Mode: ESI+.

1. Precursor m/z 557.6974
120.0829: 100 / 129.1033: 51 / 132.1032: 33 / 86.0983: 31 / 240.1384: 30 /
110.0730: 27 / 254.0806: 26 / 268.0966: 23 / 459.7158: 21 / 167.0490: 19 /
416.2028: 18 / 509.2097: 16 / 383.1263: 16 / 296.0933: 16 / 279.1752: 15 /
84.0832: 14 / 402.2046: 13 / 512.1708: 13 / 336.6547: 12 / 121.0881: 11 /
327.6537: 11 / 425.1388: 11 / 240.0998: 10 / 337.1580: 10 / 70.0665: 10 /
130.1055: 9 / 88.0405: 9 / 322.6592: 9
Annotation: Small ions: 88.0405 C3H6NO2+, 86.0983 C5H12N+, 70.0665 C4H8N+. Often a marker: 86.0983 (leucine or isoleucine immonium); isomers are possible. Retention 3.4 min.

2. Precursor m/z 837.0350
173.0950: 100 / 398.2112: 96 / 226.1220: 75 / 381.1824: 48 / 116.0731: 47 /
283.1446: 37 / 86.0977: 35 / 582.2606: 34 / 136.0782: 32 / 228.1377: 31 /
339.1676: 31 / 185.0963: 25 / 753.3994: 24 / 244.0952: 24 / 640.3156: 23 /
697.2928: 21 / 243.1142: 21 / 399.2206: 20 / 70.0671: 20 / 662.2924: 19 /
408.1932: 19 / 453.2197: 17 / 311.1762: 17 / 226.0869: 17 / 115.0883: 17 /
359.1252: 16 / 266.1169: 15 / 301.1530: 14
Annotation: Small ions: 115.0883 C5H11N2O+, 86.0977 C5H12N+. Often a marker: 86.0977 (leucine or isoleucine immonium); isomers are possible. Retention 3.7 min.

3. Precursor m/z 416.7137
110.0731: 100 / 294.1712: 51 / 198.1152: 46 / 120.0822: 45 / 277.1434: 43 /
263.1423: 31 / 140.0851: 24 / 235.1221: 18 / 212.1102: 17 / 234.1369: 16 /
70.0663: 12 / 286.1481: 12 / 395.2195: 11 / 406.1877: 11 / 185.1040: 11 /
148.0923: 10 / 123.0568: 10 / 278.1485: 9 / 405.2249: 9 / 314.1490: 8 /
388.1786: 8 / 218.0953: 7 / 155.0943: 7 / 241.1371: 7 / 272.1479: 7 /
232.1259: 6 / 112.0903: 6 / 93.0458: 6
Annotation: Small ions: 120.0822 C8H10N+, 70.0663 C4H8N+. Often a marker: 120.0822 (phenylalanine immonium); isomers are possible. Retention 3.4 min.

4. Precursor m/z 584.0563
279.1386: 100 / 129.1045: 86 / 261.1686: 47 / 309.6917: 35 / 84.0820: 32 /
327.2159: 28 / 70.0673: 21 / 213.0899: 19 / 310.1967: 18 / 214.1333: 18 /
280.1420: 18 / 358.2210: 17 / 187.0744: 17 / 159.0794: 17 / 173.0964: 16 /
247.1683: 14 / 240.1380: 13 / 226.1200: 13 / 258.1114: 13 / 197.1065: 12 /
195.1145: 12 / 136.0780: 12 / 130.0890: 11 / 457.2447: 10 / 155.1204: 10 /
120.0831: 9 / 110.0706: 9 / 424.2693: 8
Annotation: Small ions: 84.0820 C5H10N+. Often a marker: 84.0820 (lysine or pipecolate immonium); isomers are possible. Retention 3.4 min.

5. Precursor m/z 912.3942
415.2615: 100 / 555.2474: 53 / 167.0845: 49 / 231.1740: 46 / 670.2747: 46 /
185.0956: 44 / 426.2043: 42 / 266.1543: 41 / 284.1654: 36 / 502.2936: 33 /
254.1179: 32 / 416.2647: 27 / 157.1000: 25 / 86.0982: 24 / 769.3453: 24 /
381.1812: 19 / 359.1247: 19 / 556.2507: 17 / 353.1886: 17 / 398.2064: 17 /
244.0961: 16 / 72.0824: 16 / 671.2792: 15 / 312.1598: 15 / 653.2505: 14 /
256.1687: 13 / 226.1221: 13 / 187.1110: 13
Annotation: Small ions: 86.0982 C5H12N+, 72.0824 C4H10N+. Often a marker: 86.0982 (leucine or isoleucine immonium); isomers are possible. Retention 3.7 min.

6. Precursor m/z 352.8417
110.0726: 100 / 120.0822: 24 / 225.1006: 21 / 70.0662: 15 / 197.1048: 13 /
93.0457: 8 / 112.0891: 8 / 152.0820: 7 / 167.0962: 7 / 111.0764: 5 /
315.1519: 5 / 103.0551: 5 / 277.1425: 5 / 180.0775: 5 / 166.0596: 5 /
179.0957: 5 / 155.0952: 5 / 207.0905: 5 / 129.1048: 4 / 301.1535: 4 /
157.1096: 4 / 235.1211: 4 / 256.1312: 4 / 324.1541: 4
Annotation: Small ions: 120.0822 C8H10N+, 103.0551 C8H7+, 70.0662 C4H8N+. Often a marker: 120.0822 (phenylalanine immonium); isomers are possible. Retention 3.3 min.

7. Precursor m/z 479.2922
120.0828: 100 [C8H10N+] / 233.1681: 83 [C14H21N2O+] / 86.0988: 49 / 261.1631: 32 / 110.0727: 26 [C5H8N3+] /
219.1356: 23 [C9H19N2O4+] / 136.0780: 23 / 234.1725: 21 / 121.0870: 12 / 199.1830: 11 [C11H23N2O+] /
70.0658: 10 [C4H8N+] / 157.1342: 8 [C8H17N2O+] / 254.1651: 7 [C16H20N3+] / 231.1272: 7 / 262.1688: 6 /
159.0941: 6 / 285.1410: 6 / 227.1801: 5 [C17H23+] / 87.1020: 5 / 137.0818: 5 /
253.1702: 5 [C17H21N2+] / 129.1037: 5 [C6H13N2O+]
Annotation: C24H39N4O6+; most likely C24H38N4O6 as [M+H]+. No structure assigned. This scan alone may not settle the call. Retention 3.6 min.

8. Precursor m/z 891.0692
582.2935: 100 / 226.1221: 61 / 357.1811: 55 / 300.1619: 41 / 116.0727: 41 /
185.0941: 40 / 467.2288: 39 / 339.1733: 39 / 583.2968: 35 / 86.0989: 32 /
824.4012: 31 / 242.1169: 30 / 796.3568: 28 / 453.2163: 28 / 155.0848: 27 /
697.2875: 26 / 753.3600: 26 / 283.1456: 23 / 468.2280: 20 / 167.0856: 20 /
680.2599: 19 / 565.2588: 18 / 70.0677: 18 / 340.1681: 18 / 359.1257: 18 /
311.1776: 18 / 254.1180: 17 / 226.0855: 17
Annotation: Small ions: 116.0727 C5H10NO2+. Retention 3.7 min.

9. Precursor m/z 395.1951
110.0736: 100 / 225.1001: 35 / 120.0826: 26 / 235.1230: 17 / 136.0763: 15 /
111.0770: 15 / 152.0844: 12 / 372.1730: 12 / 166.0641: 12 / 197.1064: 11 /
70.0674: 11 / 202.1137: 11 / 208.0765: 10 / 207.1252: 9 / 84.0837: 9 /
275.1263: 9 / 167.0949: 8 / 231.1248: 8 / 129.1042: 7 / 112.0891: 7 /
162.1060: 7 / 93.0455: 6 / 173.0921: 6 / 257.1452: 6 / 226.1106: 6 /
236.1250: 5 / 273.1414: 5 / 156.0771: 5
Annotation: Small ions: 129.1042 C6H13N2O+, 120.0826 C8H10N+. Often a marker: 120.0826 (phenylalanine immonium); isomers are possible. Retention 3.5 min.

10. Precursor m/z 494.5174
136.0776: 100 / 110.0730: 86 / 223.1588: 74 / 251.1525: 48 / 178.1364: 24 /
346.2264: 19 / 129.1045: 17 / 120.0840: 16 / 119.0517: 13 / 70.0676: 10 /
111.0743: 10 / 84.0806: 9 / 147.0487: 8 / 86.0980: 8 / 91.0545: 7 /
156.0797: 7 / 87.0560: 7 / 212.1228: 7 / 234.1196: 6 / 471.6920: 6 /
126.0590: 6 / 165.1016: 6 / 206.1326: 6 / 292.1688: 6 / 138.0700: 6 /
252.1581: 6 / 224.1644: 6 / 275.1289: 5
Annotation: Small ions: 136.0776 C8H10NO+, 91.0545 C7H7+, 87.0560 C3H7N2O+, 86.0980 C5H12N+, 84.0806 C5H10N+. Often a marker: 136.0776 (tyrosine immonium); isomers are possible. Retention 3.5 min.

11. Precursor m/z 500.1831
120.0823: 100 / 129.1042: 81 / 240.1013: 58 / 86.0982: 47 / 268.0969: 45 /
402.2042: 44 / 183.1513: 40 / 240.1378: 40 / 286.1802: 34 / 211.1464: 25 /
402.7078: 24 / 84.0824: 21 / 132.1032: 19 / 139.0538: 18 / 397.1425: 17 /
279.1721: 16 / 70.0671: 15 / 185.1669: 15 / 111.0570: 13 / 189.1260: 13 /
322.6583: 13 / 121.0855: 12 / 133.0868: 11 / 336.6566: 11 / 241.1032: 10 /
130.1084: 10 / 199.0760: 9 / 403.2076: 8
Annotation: Mass differences fit H3PO4 to 402.2042. Small ions: 129.1042 C6H13N2O+, 120.0823 C8H10N+, 111.0570 C5H7N2O+, 86.0982 C5H12N+, 84.0824 C5H10N+. Often a marker: 120.0823 (phenylalanine immonium), 86.0982 (leucine or isoleucine immonium), 84.0824 (lysine or pipecolate immonium); isomers are possible. Retention 3.4 min.

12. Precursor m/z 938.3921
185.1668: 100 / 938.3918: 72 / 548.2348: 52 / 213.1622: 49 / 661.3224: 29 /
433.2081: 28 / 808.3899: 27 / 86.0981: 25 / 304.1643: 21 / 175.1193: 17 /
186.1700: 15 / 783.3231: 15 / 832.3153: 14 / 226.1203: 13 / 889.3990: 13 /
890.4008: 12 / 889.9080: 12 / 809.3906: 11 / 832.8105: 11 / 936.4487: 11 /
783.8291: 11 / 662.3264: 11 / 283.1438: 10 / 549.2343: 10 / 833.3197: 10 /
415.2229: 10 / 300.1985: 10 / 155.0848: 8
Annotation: Small ions: 86.0981 C5H12N+. Often a marker: 86.0981 (leucine or isoleucine immonium); isomers are possible. Retention 3.4 min.

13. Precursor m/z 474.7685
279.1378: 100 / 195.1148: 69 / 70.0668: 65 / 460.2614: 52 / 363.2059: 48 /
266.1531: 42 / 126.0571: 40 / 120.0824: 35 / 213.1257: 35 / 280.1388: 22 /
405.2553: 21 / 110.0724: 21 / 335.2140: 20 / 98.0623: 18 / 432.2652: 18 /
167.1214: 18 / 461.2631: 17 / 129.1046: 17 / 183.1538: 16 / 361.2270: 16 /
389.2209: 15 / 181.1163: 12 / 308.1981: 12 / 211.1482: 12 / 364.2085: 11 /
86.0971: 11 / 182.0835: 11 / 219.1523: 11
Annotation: Small ions: 120.0824 C8H10N+, 86.0971 C5H12N+, 70.0668 C4H8N+. Often a marker: 120.0824 (phenylalanine immonium), 70.0668 (proline immonium); isomers are possible. Retention 3.4 min.

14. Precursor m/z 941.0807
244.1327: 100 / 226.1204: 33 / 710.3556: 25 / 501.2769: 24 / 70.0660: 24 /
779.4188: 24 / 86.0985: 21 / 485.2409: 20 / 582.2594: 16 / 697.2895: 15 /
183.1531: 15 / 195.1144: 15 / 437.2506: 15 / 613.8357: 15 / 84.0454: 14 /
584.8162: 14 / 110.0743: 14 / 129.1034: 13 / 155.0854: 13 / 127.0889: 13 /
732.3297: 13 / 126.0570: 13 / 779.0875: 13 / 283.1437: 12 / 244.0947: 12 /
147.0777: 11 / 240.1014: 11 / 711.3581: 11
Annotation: Small ions: 126.0570 C6H8NO2+, 84.0454 C4H6NO+, 70.0660 C4H8N+. Often a marker: 70.0660 (proline immonium); isomers are possible. Retention 3.6 min.

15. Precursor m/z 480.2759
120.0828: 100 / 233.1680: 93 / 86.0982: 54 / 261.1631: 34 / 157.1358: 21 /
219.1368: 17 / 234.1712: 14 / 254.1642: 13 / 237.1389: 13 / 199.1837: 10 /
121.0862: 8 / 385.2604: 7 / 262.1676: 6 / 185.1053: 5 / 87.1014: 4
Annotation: Small ions: 157.1358 C8H17N2O+, 86.0982 C5H12N+. Often a marker: 86.0982 (leucine or isoleucine immonium); isomers are possible. Retention 3.6 min.

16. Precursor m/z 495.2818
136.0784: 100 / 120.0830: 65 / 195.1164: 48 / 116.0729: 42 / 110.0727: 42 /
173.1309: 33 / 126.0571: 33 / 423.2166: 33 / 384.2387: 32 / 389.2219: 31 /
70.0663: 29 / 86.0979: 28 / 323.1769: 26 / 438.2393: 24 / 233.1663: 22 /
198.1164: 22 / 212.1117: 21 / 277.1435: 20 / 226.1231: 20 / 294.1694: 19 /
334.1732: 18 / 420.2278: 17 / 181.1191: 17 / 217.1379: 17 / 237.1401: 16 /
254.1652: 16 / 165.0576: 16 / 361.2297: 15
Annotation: Small ions: 126.0571 C6H8NO2+, 86.0979 C5H12N+, 70.0663 C4H8N+. Often a marker: 86.0979 (leucine or isoleucine immonium), 70.0663 (proline immonium); isomers are possible. Retention 3.6 min.

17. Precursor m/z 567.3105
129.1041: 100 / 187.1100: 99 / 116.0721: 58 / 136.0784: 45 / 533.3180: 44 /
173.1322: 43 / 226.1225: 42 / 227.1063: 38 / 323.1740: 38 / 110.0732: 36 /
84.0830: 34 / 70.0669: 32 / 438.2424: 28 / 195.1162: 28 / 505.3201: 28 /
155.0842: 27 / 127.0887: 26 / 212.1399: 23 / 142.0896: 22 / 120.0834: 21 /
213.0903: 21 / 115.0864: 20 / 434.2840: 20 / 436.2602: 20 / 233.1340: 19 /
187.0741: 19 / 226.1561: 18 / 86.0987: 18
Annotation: Small ions: 129.1041 C6H13N2O+, 127.0887 C6H11N2O+, 116.0721 C5H10NO2+, 115.0864 C5H11N2O+, 70.0669 C4H8N+. Often a marker: 70.0669 (proline immonium); isomers are possible. Retention 3.6 min.

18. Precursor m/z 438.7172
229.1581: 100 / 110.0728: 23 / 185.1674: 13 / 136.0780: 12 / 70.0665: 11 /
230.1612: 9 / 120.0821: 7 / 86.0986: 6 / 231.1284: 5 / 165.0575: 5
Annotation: Small ions: 120.0821 C8H10N+, 70.0665 C4H8N+. Retention 3.6 min.

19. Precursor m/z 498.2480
120.0827: 100 [C8H10N+] / 136.0780: 77 / 110.0737: 60 / 116.0722: 52 [C5H10NO2+] / 226.1204: 51 [C10H16N3O3+] /
195.1157: 48 [C10H15N2O2+] / 70.0662: 48 [C4H8N+] / 294.1722: 41 / 423.2162: 40 / 198.1140: 40 [C10H16NO3+] /
384.2412: 39 / 173.1308: 33 [C8H17N2O2+] / 277.1461: 33 / 212.1129: 32 / 126.0576: 32 /
233.1691: 31 / 389.2237: 30 / 438.2395: 30 / 334.1733: 26 / 167.1213: 24 /
272.1493: 24 / 98.0623: 23 / 261.1635: 22 / 420.2289: 22 / 271.1565: 22 /
292.1695: 22 / 334.6749: 20 / 356.2460: 19
Annotation: Ion formula probably C19H32N9O7+. Retention 3.6 min.
Candidates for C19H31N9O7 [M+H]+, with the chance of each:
  N=C(N)NCCCC(NC(=O)C(N)Cc1cnc[nH]1)C(=O)NC(CCC(=O)O)C(=O)NCC(=O)O (in silico) 0.17
  none of these 0.83

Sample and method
Organism: Homo sapiens
Mass spectrometer: maXis
Time: time point 4
Material: saliva
Extract: methanol
Data set: SEED - Saliva Metabolomics
Keywords: SEED, Saliva
